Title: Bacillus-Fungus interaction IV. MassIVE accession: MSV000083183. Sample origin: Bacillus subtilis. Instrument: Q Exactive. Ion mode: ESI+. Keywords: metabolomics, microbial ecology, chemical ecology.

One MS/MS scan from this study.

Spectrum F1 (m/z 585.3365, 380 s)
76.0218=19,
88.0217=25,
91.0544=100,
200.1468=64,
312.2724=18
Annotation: Formula candidates: C33H49N2O5S+ (score 0.11, explains 91%). By mass alone: 91.0544 C7H7+. Commonly read as 91.0544 (benzyl or tropylium), though other structures fit.
